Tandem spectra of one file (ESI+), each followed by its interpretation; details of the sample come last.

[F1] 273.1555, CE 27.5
72.045:7[C3H6NO+] 74.024:3[C2H4NO2+] 74.061:6[C3H8NO+] 76.051:30 96.056:7[C4H6N3+] 97.065:79[C6H9O+] 102.055:6[C4H8NO2+] 116.082:12[C4H10N3O+] 118.050:12[C4H8NO3+] 160.072:19[C5H10N3O3+] 172.072:3[C6H10N3O3+] 172.108:24[C7H14N3O2+] 177.098:17[C5H13N4O3+ loss of C6H8O] 273.156:100[C11H21N4O4+ (precursor)]
Annotation: C11H21N4O4+; most likely C11H20N4O4 as [M+H]+. No structure assigned.

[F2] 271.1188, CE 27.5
69.034:5[C4H5O+] 84.056:100[C3H6N3+] 85.029:18[C4H5O2+] 91.055:90[C7H7+] 97.029:13[C5H5O2+] 109.029:5[C6H5O2+] 118.066:8[C8H8N+] 127.039:7 144.081:12[C10H10N+] 146.060:64[C9H8NO+] 188.071:52[C11H10NO2+ loss of C3H5N3] 271.120:39[C14H15N4O2+ (precursor)]
Annotation: Ion formula probably C14H15N4O2+.

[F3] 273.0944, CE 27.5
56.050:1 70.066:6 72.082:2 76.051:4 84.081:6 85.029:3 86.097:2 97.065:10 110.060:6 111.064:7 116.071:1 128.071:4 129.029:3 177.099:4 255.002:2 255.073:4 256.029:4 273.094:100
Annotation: Low-mass fragments fit 128.071 C6H10NO2+, 116.071 C5H10NO2+, 110.060 C6H8NO+, 97.065 C6H9O+, 86.097 C5H12N+, 85.029 C4H5O2+, 84.081 C5H10N+.

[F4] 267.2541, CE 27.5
60.057:35 69.071:29[C5H9+] 72.082:51[C4H10N+] 81.071:42[C6H9+] 95.086:9[C7H11+] 97.076:4[C5H9N2+] 114.103:36[C5H12N3+] 131.129:23[C5H15N4+] 196.181:5[C11H22N3+ loss of C4H9N] 267.254:100[C15H31N4+ (precursor)]
Annotation: Ion formula probably C15H31N4+.

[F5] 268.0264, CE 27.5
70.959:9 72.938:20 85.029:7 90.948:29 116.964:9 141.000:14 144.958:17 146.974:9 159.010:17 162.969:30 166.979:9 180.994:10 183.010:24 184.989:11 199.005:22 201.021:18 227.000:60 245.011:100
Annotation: Likely iron adduct ion: FeC10H14NO4+.

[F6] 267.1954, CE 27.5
55.055:8[C4H7+] 67.055:11[C5H7+] 79.055:20[C6H7+] 81.071:89[C6H9+] 93.070:20[C7H9+] 95.086:18[C7H11+] 105.070:8[C8H9+] 107.086:25[C8H11+] 109.065:100[C7H9O+] 119.086:19[C9H11+] 121.101:11[C9H13+] 123.081:9[C8H11O+] 125.096:11[C8H13O+] 133.101:13[C10H13+] 147.117:7[C11H15+] 189.163:7[C14H21+ loss of C2H6O3] 199.148:9[C15H19+ loss of CH8O3] 235.169:81[C15H23O2+ loss of CH4O]
Annotation: Tentatively the lipid FA 15:3;O methyl ester (C16H26O3, [M+H]+).

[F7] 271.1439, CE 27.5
109.029:4[C6H5O2+] 134.060:4[C8H8NO+] 160.075:4[C10H10NO+] 196.076:4[C13H10NO+ loss of C3H9NO] 198.091:3[C13H12NO+ loss of C3H7NO] 212.108:7[C14H14NO+ loss of C2H5NO] 213.100:5 225.102:6[C14H13N2O+ loss of C2H6O] 227.082:10[C13H11N2O2+ loss of C3H8] 227.117:5[C14H15N2O+ loss of C2H4O] 228.089:3 239.117:6 240.126:4[C15H16N2O+•] 241.097:43[C14H13N2O2+ loss of C2H6] 243.113:4[C14H15N2O2+ loss of C2H4] 255.113:8[C15H15N2O2+ loss of CH4] 256.121:28[C15H16N2O2+•] 271.144:100[C16H19N2O2+ (precursor)]
Annotation: Ion formula probably C16H19N2O2+. The call may need more than this one scan.

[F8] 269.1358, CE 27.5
57.034:5[C3H5O+] 67.055:13[C5H7+] 69.071:6[C5H9+] 79.055:9[C6H7+] 81.071:20[C6H9+] 83.086:4[C6H11+] 91.055:5[C7H7+] 93.071:12[C7H9+] 95.086:6[C7H11+] 97.065:5[C6H9O+] 107.086:7[C8H11+] 121.102:4[C9H13+] 133.102:4[C10H13+] 149.132:8[C11H17+] 159.117:6 177.128:4[C12H17O+ loss of H5NaO4] 246.073:5 269.136:100[C12H22NaO5+ (precursor)]
Annotation: Ion formula probably C12H22NaO5+. The call may need more than this one scan.

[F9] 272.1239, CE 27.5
98.976:2 102.055:2[C4H8NO2+] 108.056:4[C5H6N3+] 130.050:7[C5H8NO3+] 138.055:7[C7H8NO2+] 152.082:5[C7H10N3O+] 154.061:4[C6H8N3O2+] 168.077:14[C7H10N3O2+] 170.081:2 212.103:48[C9H14N3O3+ loss of C2H4O2] 230.102:7[C10H16NO5+ loss of CH2N2] 272.124:100[C11H18N3O5+ (precursor)]
Annotation: C11H18N3O5+; most likely C11H17N3O5 as [M+H]+. No structure assigned.

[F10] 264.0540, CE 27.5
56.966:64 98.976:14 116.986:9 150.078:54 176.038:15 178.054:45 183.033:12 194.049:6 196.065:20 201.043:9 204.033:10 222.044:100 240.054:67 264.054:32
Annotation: Likely calcium adduct ion: CaC11H14NO4+.

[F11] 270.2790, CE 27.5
57.071:8[C4H9+] 59.902:1 69.071:2[C5H9+] 71.086:4[C5H11+] 74.061:3[C3H8NO+] 88.076:14[C4H10NO+] 102.092:9[C5H12NO+] 116.107:4[C6H14NO+] 130.123:1[C7H16NO+] 136.174:1 144.138:1[C8H18NO+] 178.153:1 270.279:100[C17H36NO+ (precursor)]
Annotation: [M+H]+ of C17H35NO; a weak lead is Heptadecanamide, CCCCCCCCCCCCCCCCC(N)=O or something close to it.
Possible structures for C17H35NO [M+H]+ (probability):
Heptadecanamide, CCCCCCCCCCCCCCCCC(N)=O: 0.58
something else: 0.42

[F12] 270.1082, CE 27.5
85.040:13[C3H5N2O+] 108.056:11[C5H6N3+] 126.055:29[C6H8NO2+] 136.051:5[C6H6N3O+] 144.077:4[C5H10N3O2+] 154.050:7[C7H8NO3+] 154.061:13[C6H8N3O2+] 168.077:100[C7H10N3O2+] 186.076:5[C8H12NO4+ loss of C3H4N2O] 196.073:7 210.088:31[C9H12N3O3+ loss of C2H4O2] 214.081:7 228.098:69[C9H14N3O4+ loss of C2H2O] 270.109:90[C11H16N3O5+ (precursor)]
Annotation: C11H16N3O5+; most likely C11H15N3O5 as [M+H]+. No structure assigned.
Possible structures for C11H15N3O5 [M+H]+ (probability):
COC(=O)C1CN(c2nc[nH]c(=O)c2OC)CCO1: 0.05
COC(=O)C1COCCN1c1nc[nH]c(=O)c1OC: 0.04
Anaxirone, O=c1n(CC2CO2)c(=O)n(CC2CO2)n1CC1CO1: 0.04
something else: 0.87

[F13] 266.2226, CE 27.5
60.057:9 69.071:49[C5H9+] 70.066:37[C4H8N+] 71.050:11[C4H7O+] 79.055:4[C6H7+] 81.071:73[C6H9+] 88.076:5[C4H10NO+] 95.086:18[C7H11+] 112.087:8[C5H10N3+] 130.098:71[C5H12N3O+] 137.133:5[C10H17+] 266.223:100[C15H28N3O+ (precursor)]
Annotation: C15H28N3O+; most likely C15H27N3O as [M+H]+. No structure assigned.

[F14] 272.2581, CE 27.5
57.071:12[C4H9+] 58.066:29[C3H8N+] 71.086:7[C5H11+] 85.102:3[C6H13+] 104.071:34[C4H10NO2+] 272.258:100[C16H34NO2+ (precursor)]
Annotation: Likely 2-(Dodecyldimethylammonio)acetate, CCCCCCCCCCCC[N+](C)(C)CC(=O)[O-] or a close isomer (C16H33NO2, [M+H]+).
Possible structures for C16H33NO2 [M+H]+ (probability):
2-(Dodecyldimethylammonio)acetate, CCCCCCCCCCCC[N+](C)(C)CC(=O)[O-]: 0.82
something else: 0.18

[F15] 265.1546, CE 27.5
72.082:4[C4H10N+] 120.081:100[C8H10N+] 265.155:7[C14H21N2O3+ (precursor)]
Annotation: Likely Phenylalanylvaline, CC(C)C(NC(=O)C(N)Cc1ccccc1)C(=O)O or a close isomer (C14H20N2O3, [M+H]+). Likely class: Carboxylic acids and derivatives.
Possible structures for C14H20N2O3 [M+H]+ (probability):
Phenylalanylvaline, CC(C)C(NC(=O)C(N)Cc1ccccc1)C(=O)O: 0.79
something else: 0.21

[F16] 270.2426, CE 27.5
57.071:49[C4H9+] 67.055:41[C5H7+] 69.071:37[C5H9+] 71.086:49[C5H11+] 81.071:100[C6H9+] 83.086:26[C6H11+] 95.086:95[C7H11+] 97.102:21[C7H13+] 109.102:65[C8H13+] 111.118:14[C8H15+] 123.117:36[C9H15+] 137.132:14[C10H17+] 141.127:30[C9H17O+] 207.210:27[C15H27+ loss of CH5NO2] 217.195:34[C16H25+ loss of 2 H2O + NH3] 235.206:33[C16H27O+ loss of H2O + NH3] 253.216:45[C16H29O2+ loss of NH3] 270.243:41[C16H32NO2+ (precursor)]
Annotation: C16H32NO2+; most likely C16H28O2 as [M+NH4]+. No structure assigned.

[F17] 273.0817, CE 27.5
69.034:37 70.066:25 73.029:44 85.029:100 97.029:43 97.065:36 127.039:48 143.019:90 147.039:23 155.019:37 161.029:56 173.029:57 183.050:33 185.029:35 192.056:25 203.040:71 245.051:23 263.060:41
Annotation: Losses from the precursor: C2H4 to 245.051. Low-mass fragments fit 85.029 C4H5O2+, 70.066 C4H8N+.

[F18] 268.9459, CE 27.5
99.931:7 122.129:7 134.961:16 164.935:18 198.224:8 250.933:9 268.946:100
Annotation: Likely inorganic or metal-containing ion.

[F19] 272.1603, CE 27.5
56.050:19[C3H6N+] 71.050:26[C4H7O+] 82.030:6[C4H4NO+] 99.056:6[C4H7N2O+] 113.096:16[C7H13O+] 125.071:38[C6H9N2O+] 149.012:5 231.053:4 240.134:92[C11H18N3O3+ loss of CH4O] 272.160:100[C12H22N3O4+ (precursor)]
Annotation: Ion formula probably C12H22N3O4+.

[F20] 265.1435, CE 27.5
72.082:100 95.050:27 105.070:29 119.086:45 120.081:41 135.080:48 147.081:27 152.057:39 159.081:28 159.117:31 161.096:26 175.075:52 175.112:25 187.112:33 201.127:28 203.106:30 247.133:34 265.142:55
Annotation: Losses from the precursor: H2O to 247.133, CH2O2 + H2O to 201.127, C6H10O4 to 119.086. Low-mass fragments fit 159.117 C12H15+, 135.080 C9H11O+, 120.081 C8H10N+, 119.086 C9H11+, 105.070 C8H9+, 95.050 C6H7O+.

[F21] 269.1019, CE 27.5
117.034:9[C8H5O+] 145.029:70[C9H5O2+] 149.060:6[C9H9O2+] 177.055:100[C10H9O3+ loss of C3H8O3]
Annotation: [M+H]+ of C13H16O6; a weak lead is 1-feruloyl-glycerol, COc1cc(C=CC(=O)OCC(O)CO)ccc1O or something close to it.
Possible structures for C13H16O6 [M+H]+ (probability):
1-feruloyl-glycerol, COc1cc(C=CC(=O)OCC(O)CO)ccc1O: 0.42
something else: 0.58

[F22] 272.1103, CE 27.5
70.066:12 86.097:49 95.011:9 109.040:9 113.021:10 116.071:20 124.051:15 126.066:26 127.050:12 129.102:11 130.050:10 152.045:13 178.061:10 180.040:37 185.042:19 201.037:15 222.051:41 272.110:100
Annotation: Low-mass fragments fit 152.045 C6H6N3O2+, 130.050 C5H8NO3+, 129.102 C6H13N2O+, 127.050 C5H7N2O2+, 126.066 C5H8N3O+, 124.051 C5H6N3O+, 116.071 C5H10NO2+, 109.040 C5H5N2O+, 86.097 C5H12N+.

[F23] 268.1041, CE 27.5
136.062:100[C5H6N5+] 268.104:8[C10H14N5O4+ (precursor)]
Annotation: C10H14N5O4+; most likely C10H13N5O4 as [M+H]+. No structure assigned.
Possible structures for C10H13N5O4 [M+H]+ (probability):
2-(hydroxymethyl)-5-(2-imino-1H-purin-9-yl)oxolane-3,4-diol, N=c1nc2c(c[nH]1)ncn2C1OC(CO)C(O)C1O: 0.15
2-(6-aminopurin-9-yl)-5-methoxyoxolane-3,4-diol, COC1OC(n2cnc3c(N)ncnc32)C(O)C1O: 0.08
Adenosine, Nc1ncnc2c1ncn2C1OC(CO)C(O)C1O: 0.08
something else: 0.69

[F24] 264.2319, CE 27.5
203.143:5 219.174:100[C15H23O+ loss of C2H7N]
Annotation: Composition C17H30NO+; not identified further. Likely class: Benzene and substituted derivatives.

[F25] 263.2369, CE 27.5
57.071:15[C4H9+] 67.055:67[C5H7+] 69.071:12[C5H9+] 79.055:11[C6H7+] 81.071:88[C6H9+] 91.055:11[C7H7+] 93.070:22[C7H9+] 95.086:82[C7H11+] 107.086:16[C8H11+] 109.102:46[C8H13+] 119.086:12[C9H11+] 121.101:21[C9H13+] 123.117:21[C9H15+] 133.101:20[C10H13+] 147.117:15[C11H15+] 149.133:11[C11H17+] 245.226:36[C18H29+ loss of H2O] 263.237:100[C18H31O+ (precursor)]
Annotation: Composition C18H31O+; not identified further.

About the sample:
Source given for the study: Astragalus membranaceus
Mass spectrometer: Q Exactive
Study: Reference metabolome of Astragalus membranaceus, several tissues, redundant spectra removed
